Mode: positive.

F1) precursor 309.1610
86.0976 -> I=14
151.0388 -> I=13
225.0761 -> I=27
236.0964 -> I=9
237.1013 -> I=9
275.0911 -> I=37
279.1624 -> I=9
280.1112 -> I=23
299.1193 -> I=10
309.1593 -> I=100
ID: Formula: undetermined. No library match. RT 2.4 min.

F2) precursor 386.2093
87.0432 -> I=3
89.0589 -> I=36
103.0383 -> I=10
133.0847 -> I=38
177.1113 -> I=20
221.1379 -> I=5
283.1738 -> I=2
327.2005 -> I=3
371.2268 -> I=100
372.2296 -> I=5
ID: Probably not a sample metabolite as such: magnesium adduct ion, MgC13H34N2O9+. This scan alone may not settle the call. (p = 0.72). RT 2.5 min.

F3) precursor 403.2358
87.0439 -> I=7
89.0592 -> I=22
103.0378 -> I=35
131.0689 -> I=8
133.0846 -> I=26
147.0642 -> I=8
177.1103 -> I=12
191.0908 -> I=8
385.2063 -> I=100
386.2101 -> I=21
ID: Probably not a sample metabolite as such: magnesium adduct ion, MgC14H36N4O6Na+. (p = 0.73). RT 2.5 min.

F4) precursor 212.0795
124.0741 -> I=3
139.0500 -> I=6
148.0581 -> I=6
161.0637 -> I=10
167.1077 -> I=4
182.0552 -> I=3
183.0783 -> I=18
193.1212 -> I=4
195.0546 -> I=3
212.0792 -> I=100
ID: Formula: undetermined. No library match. RT 2.5 min.

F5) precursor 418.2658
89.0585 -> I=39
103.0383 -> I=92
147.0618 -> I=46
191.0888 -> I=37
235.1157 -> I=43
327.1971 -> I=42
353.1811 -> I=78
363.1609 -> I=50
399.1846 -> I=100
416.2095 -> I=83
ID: Low-mass fragments fit 103.0383 C4H7O3+, 89.0585 C4H9O2+. Formula: undetermined. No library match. RT 2.5 min.

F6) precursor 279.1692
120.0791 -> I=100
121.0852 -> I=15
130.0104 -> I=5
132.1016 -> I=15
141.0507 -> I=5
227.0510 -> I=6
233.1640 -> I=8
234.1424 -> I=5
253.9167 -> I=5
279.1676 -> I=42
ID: Ion formula C15H23N2O3+; adduct and structure open. This scan alone may not settle the call. RT 2.5 min.

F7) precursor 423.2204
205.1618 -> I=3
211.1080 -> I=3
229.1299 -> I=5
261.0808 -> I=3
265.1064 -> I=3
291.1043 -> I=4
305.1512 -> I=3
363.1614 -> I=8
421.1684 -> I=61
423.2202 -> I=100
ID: Tentative composition C26H32ClN2O+. This scan alone may not settle the call. RT 2.5 min.

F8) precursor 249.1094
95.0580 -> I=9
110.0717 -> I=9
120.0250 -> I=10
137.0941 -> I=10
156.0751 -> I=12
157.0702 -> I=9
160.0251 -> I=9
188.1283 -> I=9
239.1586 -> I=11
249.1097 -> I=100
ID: Tentative composition C12H18NaO4+. RT 2.5 min.

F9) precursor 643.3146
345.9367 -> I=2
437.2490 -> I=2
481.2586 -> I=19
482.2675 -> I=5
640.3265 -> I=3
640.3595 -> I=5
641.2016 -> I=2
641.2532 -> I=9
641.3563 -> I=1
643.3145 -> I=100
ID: Tentative composition C26H52NaO16+. This scan alone may not settle the call. RT 2.6 min.

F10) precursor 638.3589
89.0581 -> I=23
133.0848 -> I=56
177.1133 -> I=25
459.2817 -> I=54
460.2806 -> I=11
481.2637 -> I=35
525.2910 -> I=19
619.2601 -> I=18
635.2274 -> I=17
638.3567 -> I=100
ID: Tentative composition C26H56NO16+. This scan alone may not settle the call. RT 2.6 min.

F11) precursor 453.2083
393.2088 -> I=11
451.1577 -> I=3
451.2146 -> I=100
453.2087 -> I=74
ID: Tentative composition C18H38KO10+. Another ion of the same compound would help confirm this. RT 2.6 min.

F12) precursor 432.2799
89.0590 -> I=35 C4H9O2+ (piece *CCOCCO)
133.0850 -> I=37 C6H13O3+ (piece *CCOCCOCCO)
177.1110 -> I=16 C8H17O4+ (piece *CCOCCOCCOCCO)
221.1374 -> I=6 C10H21O5+ (piece *CCOCCOCCOCCOCCO)
265.1620 -> I=3
371.2269 -> I=3
415.2532 -> I=100 C18H39O10+ loss of NH3
416.2569 -> I=18
417.2579 -> I=3
432.2799 -> I=38 precursor
ID: Likely Nonaethylene glycol, OCCOCCOCCOCCOCCOCCOCCOCCOCCO (C18H38O10, [M+NH4]+). Class: Organooxygen compounds. (p = 0.87). RT 2.6 min.
Ranked candidates for C18H38O10 [M+NH4]+: Nonaethylene glycol, OCCOCCOCCOCCOCCOCCOCCOCCOCCO (0.87); none of these (0.13)

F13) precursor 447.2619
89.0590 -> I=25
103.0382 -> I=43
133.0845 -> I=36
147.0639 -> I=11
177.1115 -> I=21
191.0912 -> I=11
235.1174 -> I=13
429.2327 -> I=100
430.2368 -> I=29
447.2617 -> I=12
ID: Low-mass fragments fit 103.0382 C4H7O3+, 89.0590 C4H9O2+. Formula: undetermined. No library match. RT 2.6 min.

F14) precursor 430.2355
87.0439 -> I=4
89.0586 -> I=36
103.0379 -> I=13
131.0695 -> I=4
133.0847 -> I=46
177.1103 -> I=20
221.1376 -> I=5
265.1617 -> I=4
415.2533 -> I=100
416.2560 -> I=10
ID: Low-mass fragments fit 103.0379 C4H7O3+, 89.0586 C4H9O2+. Formula: undetermined. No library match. RT 2.6 min.

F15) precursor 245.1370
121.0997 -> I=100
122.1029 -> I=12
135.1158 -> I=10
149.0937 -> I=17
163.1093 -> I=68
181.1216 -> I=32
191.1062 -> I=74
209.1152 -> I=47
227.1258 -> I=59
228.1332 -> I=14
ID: Tentative composition C12H21O5+. This scan alone may not settle the call. RT 2.6 min.

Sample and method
Source: Homo sapiens
Mass spectrometer: maXis
Study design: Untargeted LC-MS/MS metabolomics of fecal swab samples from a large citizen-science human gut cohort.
Material: feces
Extract: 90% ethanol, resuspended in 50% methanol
Data set: AmericanGut3K dataset
MassIVE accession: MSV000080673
